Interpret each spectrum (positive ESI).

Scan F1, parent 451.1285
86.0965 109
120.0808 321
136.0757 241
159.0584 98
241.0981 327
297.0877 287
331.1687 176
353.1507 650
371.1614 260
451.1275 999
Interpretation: C15H29N2NaO8PS+; most likely C15H29N2O8PS as [M+Na]+. No structure assigned. RT 3.9 min.
Peaks:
451.1275 = precursor
371.1614 = C15H28N2NaO5S+
353.1507 = C15H26N2NaO4S+
159.0584 = C6H11N2OS+
136.0757 = C8H10NO+
120.0808 = C8H10N+
86.0965 = C5H12N+
Possible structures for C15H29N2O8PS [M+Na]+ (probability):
butanoyl-4'-phosphopantetheine, CCCC(=O)SCCNC(=O)CCNC(=O)C(O)C(C)(C)COP(=O)(O)O, p=41%
CC(C)C(=O)SCCNC(=O)CCNC(=O)C(O)C(C)(C)COP(=O)(O)O (in silico), p=4%
something else, p=55%

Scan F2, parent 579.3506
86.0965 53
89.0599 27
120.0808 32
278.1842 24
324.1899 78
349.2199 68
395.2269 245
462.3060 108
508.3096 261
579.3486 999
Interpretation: Low-mass fragments fit 120.0808 C8H10N+, 89.0599 C4H9O2+, 86.0965 C5H12N+. Possible markers: 86.0965 (leucine or isoleucine immonium). No formula scored well. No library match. RT 4.1 min.

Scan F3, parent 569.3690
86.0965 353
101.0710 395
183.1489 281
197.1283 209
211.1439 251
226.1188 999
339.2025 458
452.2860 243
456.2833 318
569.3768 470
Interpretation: Low-mass fragments fit 101.0710 C4H9N2O+, 86.0965 C5H12N+. Possible markers: 86.0965 (leucine or isoleucine immonium). No formula scored well. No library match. RT 4.3 min.

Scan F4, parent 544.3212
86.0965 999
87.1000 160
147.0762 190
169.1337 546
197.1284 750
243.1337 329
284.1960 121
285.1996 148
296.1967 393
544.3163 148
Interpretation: Low-mass fragments fit 169.1337 C9H17N2O+, 147.0762 C5H11N2O3+, 86.0965 C5H12N+. Possible markers: 86.0965 (leucine or isoleucine immonium). No formula scored well. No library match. RT 3.9 min.

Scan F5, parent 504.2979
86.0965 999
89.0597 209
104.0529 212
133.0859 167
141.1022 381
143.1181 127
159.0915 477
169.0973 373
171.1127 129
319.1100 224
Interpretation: Low-mass fragments fit 169.0973 C8H13N2O2+, 159.0915 C10H11N2+, 143.1181 C7H15N2O+, 141.1022 C7H13N2O+, 133.0859 C6H13O3+, 89.0597 C4H9O2+, 86.0965 C5H12N+. Possible markers: 159.0915 (tryptophan immonium), 133.0859 (polyethylene glycol unit), 89.0597 (polyethylene glycol unit). No formula scored well. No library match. RT 4.2 min.

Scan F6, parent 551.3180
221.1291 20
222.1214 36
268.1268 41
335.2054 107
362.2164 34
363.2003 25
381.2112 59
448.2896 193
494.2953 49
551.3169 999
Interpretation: Tentative formulas, best first: C25H47N2O11+ (93% of fragment height). Assuming C25H47N2O11+: fragment formulas: 494.2953 C23H44NO10+, 448.2896 C22H42NO8+, 381.2112 C17H33O9+, 363.2003 C17H31O8+, 362.2164 C17H32NO7+, 335.2054 C16H31O7+, 221.1291 C12H17N2O2+. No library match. RT 3.8 min.

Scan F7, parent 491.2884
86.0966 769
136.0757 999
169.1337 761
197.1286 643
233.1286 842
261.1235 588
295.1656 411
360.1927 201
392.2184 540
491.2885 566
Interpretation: C25H39N4O6+; most likely C25H38N4O6 as [M+H]+. No structure assigned. This scan alone may not settle the call. RT 4.2 min.
Peaks:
491.2885 = precursor
392.2184 = C20H30N3O5+
360.1927 = C19H26N3O4+
295.1656 = C15H23N2O4+
261.1235 = C14H17N2O3+
233.1286 = C13H17N2O2+
197.1286 = C10H17N2O2+
169.1337 = C9H17N2O+
136.0757 = C8H10NO+
86.0966 = C5H12N+

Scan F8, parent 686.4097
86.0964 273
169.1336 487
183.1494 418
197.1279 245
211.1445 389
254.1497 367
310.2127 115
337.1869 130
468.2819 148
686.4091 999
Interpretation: Best ion formula, uncertain: C31H56N7O10+. RT 3.9 min.
Peaks:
686.4091 = precursor
310.2127 = C16H28N3O3+
254.1497 = C12H20N3O3+
211.1445 = C11H19N2O2+
197.1279 = C10H17N2O2+
183.1494 = C10H19N2O+
169.1336 = C9H17N2O+
86.0964 = C5H12N+

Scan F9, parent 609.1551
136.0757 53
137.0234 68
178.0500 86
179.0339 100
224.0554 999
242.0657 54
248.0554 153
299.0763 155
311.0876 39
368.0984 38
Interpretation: C26H29N2O15+; most likely C26H28N2O15 as [M+H]+. No structure assigned. Class: Peptidomimetics. RT 4.0 min.
Peaks:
299.0763 = C13H15O8+
248.0554 = C12H10NO5+
242.0657 = C10H12NO6+
224.0554 = C10H10NO5+
179.0339 = C9H7O4+
178.0500 = C9H8NO3+
137.0234 = C7H5O3+
136.0757 = C8H10NO+
Possible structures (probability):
O=C(NC1COC(=O)C(NC(=O)c2cc(C3OC(CO)C(O)C(O)C3O)cc(O)c2O)COC1=O)c1cccc(O)c1O as [M+H]+ (in silico), p=9%
O=C(NC(COC(=O)C(CO)NC(=O)c1cc(C2OC(CO)C(O)C(O)C2O)cc(O)c1O)C(=O)O)c1cccc(O)c1O as [M+H-H2O]+, p=8%
O=C(NC(COC(=O)C(CO)NC(=O)c1cccc(O)c1O)C(=O)O)c1cc(C2OC(CO)C(O)C(O)C2O)cc(O)c1O as [M+H-H2O]+, p=4%
something else, p=79%

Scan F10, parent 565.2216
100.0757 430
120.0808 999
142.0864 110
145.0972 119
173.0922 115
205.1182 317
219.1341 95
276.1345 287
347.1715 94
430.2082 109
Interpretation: Low-mass fragments fit 173.0922 C7H13N2O3+, 145.0972 C6H13N2O2+, 142.0864 C7H12NO2+, 120.0808 C8H10N+, 100.0757 C5H10NO+. Possible markers: 120.0808 (phenylalanine immonium). No formula scored well. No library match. RT 3.8 min.

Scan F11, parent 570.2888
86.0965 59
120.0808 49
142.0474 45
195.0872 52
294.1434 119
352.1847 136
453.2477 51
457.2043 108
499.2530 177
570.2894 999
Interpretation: Low-mass fragments fit 120.0808 C8H10N+, 86.0965 C5H12N+. Possible markers: 120.0808 (phenylalanine immonium), 86.0965 (leucine or isoleucine immonium). No formula scored well. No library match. RT 4.1 min.

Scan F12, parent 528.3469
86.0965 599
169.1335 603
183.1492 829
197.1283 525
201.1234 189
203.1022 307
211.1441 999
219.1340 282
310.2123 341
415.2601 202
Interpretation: Low-mass fragments fit 169.1335 C9H17N2O+, 86.0965 C5H12N+. Possible markers: 86.0965 (leucine or isoleucine immonium). No formula scored well. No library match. RT 3.9 min.

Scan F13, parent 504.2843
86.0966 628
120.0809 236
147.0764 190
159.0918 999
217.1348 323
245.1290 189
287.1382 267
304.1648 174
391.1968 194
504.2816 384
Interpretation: C25H38N5O6+; most likely C25H37N5O6 as [M+H]+. No structure assigned. RT 4.0 min.
Peaks:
504.2816 = precursor
391.1968 = C19H27N4O5+
304.1648 = C16H22N3O3+
245.1290 = C14H17N2O2+
159.0918 = C10H11N2+
147.0764 = C5H11N2O3+
120.0809 = C8H10N+
86.0966 = C5H12N+

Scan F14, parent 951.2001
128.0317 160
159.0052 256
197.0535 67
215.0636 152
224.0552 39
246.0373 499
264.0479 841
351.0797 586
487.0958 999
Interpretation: Tentatively 2,3-dihydroxy-N-benzoylserine dimer, O=C(NC(COC(=O)C(CO)NC(=O)c1cccc(O)c1O)C(=O)O)c1cccc(O)c1O (C20H20N2O11, [2M+Na]+). This ion alone may not settle the call. RT 4.1 min.
Peaks:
264.0479 = C10H11NNaO6+
246.0373 = C10H9NNaO5+
215.0636 = C6H12N2NaO5+
197.0535 = C6H10N2NaO4+
159.0052 = C7H4NaO3+
128.0317 = C3H7NNaO3+

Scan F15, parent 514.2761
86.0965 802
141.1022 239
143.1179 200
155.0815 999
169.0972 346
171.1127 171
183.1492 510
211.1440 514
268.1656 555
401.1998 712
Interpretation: Low-mass fragments fit 171.1127 C8H15N2O2+, 169.0972 C8H13N2O2+, 155.0815 C7H11N2O2+, 143.1179 C7H15N2O+, 141.1022 C7H13N2O+, 86.0965 C5H12N+. Possible markers: 86.0965 (leucine or isoleucine immonium). No formula scored well. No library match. RT 3.8 min.

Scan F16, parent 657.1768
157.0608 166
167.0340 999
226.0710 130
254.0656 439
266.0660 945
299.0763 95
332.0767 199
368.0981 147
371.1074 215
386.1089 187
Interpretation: Low-mass fragments fit 157.0608 C6H9N2O3+. Tentative formulas, best first: C27H33N2O17+ (97% of fragment height). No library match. RT 3.8 min.

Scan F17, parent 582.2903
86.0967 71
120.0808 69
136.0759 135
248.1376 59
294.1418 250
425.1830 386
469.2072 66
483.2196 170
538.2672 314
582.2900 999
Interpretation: Low-mass fragments fit 136.0759 C8H10NO+, 120.0808 C8H10N+, 86.0967 C5H12N+. Possible markers: 136.0759 (tyrosine immonium), 120.0808 (phenylalanine immonium), 86.0967 (leucine or isoleucine immonium). No formula scored well. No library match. RT 4.2 min.

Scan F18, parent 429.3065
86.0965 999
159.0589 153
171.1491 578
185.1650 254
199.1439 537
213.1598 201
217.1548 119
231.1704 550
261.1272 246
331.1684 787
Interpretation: Best ion formula, uncertain: C21H41N4O5+. RT 4.0 min.
Peaks:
231.1704 = C11H23N2O3+
217.1548 = C10H21N2O3+
213.1598 = C11H21N2O2+
199.1439 = C10H19N2O2+
185.1650 = C10H21N2O+
171.1491 = C9H19N2O+
86.0965 = C5H12N+

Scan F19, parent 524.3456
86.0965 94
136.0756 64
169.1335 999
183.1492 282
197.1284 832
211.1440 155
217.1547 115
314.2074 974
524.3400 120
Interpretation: Low-mass fragments fit 169.1335 C9H17N2O+, 136.0756 C8H10NO+, 86.0965 C5H12N+. No formula scored well. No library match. RT 4.2 min.

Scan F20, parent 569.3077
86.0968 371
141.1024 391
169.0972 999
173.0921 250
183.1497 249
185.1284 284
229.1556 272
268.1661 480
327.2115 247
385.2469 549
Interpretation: Low-mass fragments fit 173.0921 C7H13N2O3+, 169.0972 C8H13N2O2+, 141.1024 C7H13N2O+, 86.0968 C5H12N+. Possible markers: 86.0968 (leucine or isoleucine immonium). No formula scored well. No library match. RT 4.1 min.

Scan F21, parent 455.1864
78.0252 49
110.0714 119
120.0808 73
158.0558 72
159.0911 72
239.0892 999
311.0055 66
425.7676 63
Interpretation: Tentatively Lactone G (AA-DEG), O=C1CCCCC(=O)OCCOCCO1 (C10H16O5, [2M+Na]+). This ion alone may not settle the call. RT 3.8 min.
Peaks:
239.0892 = C10H16NaO5+

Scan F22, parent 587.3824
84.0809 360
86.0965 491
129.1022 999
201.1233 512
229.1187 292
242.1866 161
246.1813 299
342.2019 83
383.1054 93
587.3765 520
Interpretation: Low-mass fragments fit 129.1022 C6H13N2O+, 86.0965 C5H12N+, 84.0809 C5H10N+. Possible markers: 86.0965 (leucine or isoleucine immonium), 84.0809 (lysine or pipecolate immonium). No formula scored well. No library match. RT 4.0 min.

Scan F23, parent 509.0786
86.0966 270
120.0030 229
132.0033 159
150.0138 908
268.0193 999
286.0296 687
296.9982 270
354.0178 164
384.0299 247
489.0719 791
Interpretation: Neutral losses: HF to 489.0719. Low-mass fragments fit 86.0966 C5H12N+. Possible markers: 86.0966 (leucine or isoleucine immonium). No formula scored well. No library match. RT 4.1 min.

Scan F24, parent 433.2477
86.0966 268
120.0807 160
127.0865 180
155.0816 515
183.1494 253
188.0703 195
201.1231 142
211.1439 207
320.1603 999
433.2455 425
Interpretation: Low-mass fragments fit 155.0816 C7H11N2O2+, 127.0865 C6H11N2O+, 120.0807 C8H10N+, 86.0966 C5H12N+. Possible markers: 120.0807 (phenylalanine immonium), 86.0966 (leucine or isoleucine immonium). No formula scored well. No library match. RT 4.3 min.

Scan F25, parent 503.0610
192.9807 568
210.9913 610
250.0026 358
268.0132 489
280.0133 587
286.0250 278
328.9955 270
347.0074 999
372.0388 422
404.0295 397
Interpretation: No formula scored well. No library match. RT 4.1 min.

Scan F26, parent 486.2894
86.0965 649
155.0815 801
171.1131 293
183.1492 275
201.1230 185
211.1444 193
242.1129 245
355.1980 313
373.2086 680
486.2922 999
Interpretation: C22H40N5O7+; most likely C22H39N5O7 as [M+H]+. No structure assigned. RT 3.8 min.
Peaks:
486.2922 = precursor
373.2086 = C16H29N4O6+
355.1980 = C16H27N4O5+
242.1129 = C10H16N3O4+
211.1444 = C11H19N2O2+
201.1230 = C9H17N2O3+
183.1492 = C10H19N2O+
171.1131 = C8H15N2O2+
155.0815 = C7H11N2O2+
86.0965 = C5H12N+

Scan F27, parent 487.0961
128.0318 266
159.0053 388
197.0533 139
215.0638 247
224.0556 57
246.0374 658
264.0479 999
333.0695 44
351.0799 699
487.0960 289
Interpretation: [M+Na]+ of C20H20N2O11, probably 2,3-dihydroxy-N-benzoylserine dimer, O=C(NC(COC(=O)C(CO)NC(=O)c1cccc(O)c1O)C(=O)O)c1cccc(O)c1O. Class: Peptidomimetics. RT 4.1 min.
Peaks:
487.0960 = precursor
351.0799 = C13H16N2NaO8+
333.0695 = C13H14N2NaO7+
264.0479 = C10H11NNaO6+
246.0374 = C10H9NNaO5+
224.0556 = C10H10NO5+
215.0638 = C6H12N2NaO5+
197.0533 = C6H10N2NaO4+
159.0053 = C7H4NaO3+
128.0318 = C3H7NNaO3+
Possible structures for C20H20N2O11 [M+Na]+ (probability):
2,3-dihydroxy-N-benzoylserine dimer, O=C(NC(COC(=O)C(CO)NC(=O)c1cccc(O)c1O)C(=O)O)c1cccc(O)c1O, p=74%
something else, p=26%

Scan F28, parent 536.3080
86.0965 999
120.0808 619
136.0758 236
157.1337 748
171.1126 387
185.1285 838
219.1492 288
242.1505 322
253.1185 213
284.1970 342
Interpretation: C26H42N5O7+; most likely C26H41N5O7 as [M+H]+. No structure assigned. RT 4.0 min.
Peaks:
284.1970 = C14H26N3O3+
253.1185 = C12H17N2O4+
242.1505 = C11H20N3O3+
219.1492 = C13H19N2O+
185.1285 = C9H17N2O2+
171.1126 = C8H15N2O2+
157.1337 = C8H17N2O+
136.0758 = C8H10NO+
120.0808 = C8H10N+
86.0965 = C5H12N+

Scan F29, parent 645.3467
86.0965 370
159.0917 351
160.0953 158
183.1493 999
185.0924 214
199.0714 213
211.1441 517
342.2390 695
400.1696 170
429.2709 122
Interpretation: Low-mass fragments fit 159.0917 C10H11N2+, 86.0965 C5H12N+. Possible markers: 159.0917 (tryptophan immonium), 86.0965 (leucine or isoleucine immonium). No formula scored well. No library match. RT 4.0 min.

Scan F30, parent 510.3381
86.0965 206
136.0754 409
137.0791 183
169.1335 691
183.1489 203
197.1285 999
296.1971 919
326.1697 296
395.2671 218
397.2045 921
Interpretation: Low-mass fragments fit 169.1335 C9H17N2O+, 86.0965 C5H12N+. Possible markers: 86.0965 (leucine or isoleucine immonium). No formula scored well. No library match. RT 3.8 min.

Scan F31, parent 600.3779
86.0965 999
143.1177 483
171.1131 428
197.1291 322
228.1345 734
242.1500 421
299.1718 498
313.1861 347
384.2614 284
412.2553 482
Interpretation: Low-mass fragments fit 171.1131 C8H15N2O2+, 143.1177 C7H15N2O+, 86.0965 C5H12N+. Possible markers: 86.0965 (leucine or isoleucine immonium). No formula scored well. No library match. RT 4.0 min.

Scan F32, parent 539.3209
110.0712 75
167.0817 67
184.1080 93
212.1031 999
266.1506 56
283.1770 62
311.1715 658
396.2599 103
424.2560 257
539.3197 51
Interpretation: Low-mass fragments fit 167.0817 C8H11N2O2+, 110.0712 C5H8N3+. No formula scored well. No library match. RT 3.8 min.

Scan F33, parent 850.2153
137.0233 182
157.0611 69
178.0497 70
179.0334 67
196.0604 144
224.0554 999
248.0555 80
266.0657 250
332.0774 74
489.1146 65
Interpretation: Tentatively O=C(NC(COC(=O)C(COC(=O)C(CO)NC(=O)c1cccc(O)c1O)NC(=O)c1cccc(O)c1O)C(=O)O)c1cc(C2OC(CO)C(O)C(O)C2O)cc(O)c1O or a related isomer (C36H39N3O21, [M+H]+). Class: Peptidomimetics. RT 4.2 min.
Peaks:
489.1146 = C22H21N2O11+
332.0774 = C16H14NO7+
266.0657 = C12H12NO6+
248.0555 = C12H10NO5+
224.0554 = C10H10NO5+
196.0604 = C9H10NO4+
179.0334 = C9H7O4+
178.0497 = C9H8NO3+
157.0611 = C6H9N2O3+
137.0233 = C7H5O3+
Possible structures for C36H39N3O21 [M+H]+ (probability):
O=C(NC(COC(=O)C(COC(=O)C(CO)NC(=O)c1cccc(O)c1O)NC(=O)c1cccc(O)c1O)C(=O)O)c1cc(C2OC(CO)C(O)C(O)C2O)cc(O)c1O, p=18%
something else, p=82%

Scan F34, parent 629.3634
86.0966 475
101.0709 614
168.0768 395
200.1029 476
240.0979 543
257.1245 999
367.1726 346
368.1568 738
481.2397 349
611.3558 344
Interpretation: Low-mass fragments fit 168.0768 C7H10N3O2+, 101.0709 C4H9N2O+, 86.0966 C5H12N+. Possible markers: 86.0966 (leucine or isoleucine immonium). No formula scored well. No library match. RT 3.8 min.

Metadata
Species: Escherichia coli
Mass spectrometer: Q Exactive
Preparation in this study: Extracts of bacterial cultures analysed by LC-MS/MS on a Q Exactive for feature-based molecular networking.
Strain: Nissle
Data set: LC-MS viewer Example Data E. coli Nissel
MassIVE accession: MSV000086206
